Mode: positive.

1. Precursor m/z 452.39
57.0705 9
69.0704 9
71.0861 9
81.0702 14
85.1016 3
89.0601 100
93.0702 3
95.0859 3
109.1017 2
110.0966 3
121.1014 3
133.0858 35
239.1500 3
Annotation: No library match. No formula scored well. Fragments with one fitting formula: 89.0601 C4H9O2+, 81.0702 C6H9+, 71.0861 C5H11+, 69.0704 C5H9+, 57.0705 C4H9+. RT 553 s.

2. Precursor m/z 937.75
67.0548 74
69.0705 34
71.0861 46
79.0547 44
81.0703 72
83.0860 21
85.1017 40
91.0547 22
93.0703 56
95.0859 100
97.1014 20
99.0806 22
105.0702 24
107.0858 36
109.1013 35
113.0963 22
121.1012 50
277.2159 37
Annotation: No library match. No formula scored well. Fragments with one fitting formula: 121.1012 C9H13+, 95.0859 C7H11+, 93.0703 C7H9+, 85.1017 C6H13+, 81.0703 C6H9+, 79.0547 C6H7+, 71.0861 C5H11+, 67.0548 C5H7+. RT 555 s.

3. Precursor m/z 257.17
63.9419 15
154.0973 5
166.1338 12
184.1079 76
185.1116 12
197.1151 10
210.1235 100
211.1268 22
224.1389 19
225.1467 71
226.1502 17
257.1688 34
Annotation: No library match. No formula scored well. Fragments with one fitting formula: 154.0973 C7H12N3O+. RT 556 s.

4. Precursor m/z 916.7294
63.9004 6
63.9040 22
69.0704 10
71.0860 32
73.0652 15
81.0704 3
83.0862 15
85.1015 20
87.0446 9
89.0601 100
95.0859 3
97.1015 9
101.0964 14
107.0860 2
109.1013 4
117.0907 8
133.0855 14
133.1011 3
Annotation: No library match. No formula scored well. Fragments with one fitting formula: 101.0964 C6H13O+, 97.1015 C7H13+, 89.0601 C4H9O2+, 85.1015 C6H13+, 83.0862 C6H11+, 73.0652 C4H9O+, 71.0860 C5H11+, 69.0704 C5H9+. RT 557 s.

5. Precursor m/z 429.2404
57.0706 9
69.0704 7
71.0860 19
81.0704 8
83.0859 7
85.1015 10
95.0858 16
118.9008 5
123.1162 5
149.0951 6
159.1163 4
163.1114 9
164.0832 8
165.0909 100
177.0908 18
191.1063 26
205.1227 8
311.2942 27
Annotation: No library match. No formula scored well. Fragments with one fitting formula: 95.0858 C7H11+, 85.1015 C6H13+, 83.0859 C6H11+, 81.0704 C6H9+, 71.0860 C5H11+, 69.0704 C5H9+, 57.0706 C4H9+. RT 557 s.

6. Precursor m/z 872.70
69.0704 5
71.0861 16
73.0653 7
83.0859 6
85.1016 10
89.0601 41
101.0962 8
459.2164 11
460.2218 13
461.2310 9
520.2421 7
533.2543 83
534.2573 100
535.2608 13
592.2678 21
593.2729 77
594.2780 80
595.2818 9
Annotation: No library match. No formula scored well. Fragments with one fitting formula: 101.0962 C6H13O+, 89.0601 C4H9O2+, 85.1016 C6H13+, 83.0859 C6H11+, 73.0653 C4H9O+, 71.0861 C5H11+. RT 559 s.

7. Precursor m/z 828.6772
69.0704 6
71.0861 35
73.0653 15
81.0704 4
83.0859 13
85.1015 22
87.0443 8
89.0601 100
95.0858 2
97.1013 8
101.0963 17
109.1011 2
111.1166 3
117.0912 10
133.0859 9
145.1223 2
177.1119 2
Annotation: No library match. No formula scored well. Fragments with one fitting formula: 117.0912 C6H13O2+, 101.0963 C6H13O+, 97.1013 C7H13+, 89.0601 C4H9O2+, 85.1015 C6H13+, 83.0859 C6H11+, 73.0653 C4H9O+, 71.0861 C5H11+. RT 560 s.

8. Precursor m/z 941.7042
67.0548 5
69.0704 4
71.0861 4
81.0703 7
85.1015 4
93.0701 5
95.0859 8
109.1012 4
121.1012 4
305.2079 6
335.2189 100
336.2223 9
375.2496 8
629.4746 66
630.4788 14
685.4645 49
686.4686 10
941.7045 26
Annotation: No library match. No formula scored well. Fragments with one fitting formula: 95.0859 C7H11+, 81.0703 C6H9+. RT 561 s.

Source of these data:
Source: Euphorbiaceae
MS platform: Q-Exactive Plus
Preparation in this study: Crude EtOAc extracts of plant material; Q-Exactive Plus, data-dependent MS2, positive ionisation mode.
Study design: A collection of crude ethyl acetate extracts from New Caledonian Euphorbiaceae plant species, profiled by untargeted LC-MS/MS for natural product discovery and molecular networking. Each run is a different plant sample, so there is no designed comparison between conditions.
Setting: New Caledonia
Method: Q-Exactive Plus, ddMS2, positive mode
Extract: ethyl acetate
Material: plant crude extract
Dataset: New Caledonian Euphorbiaceae part1
Keywords: euphorbiaceae, new-caledonia
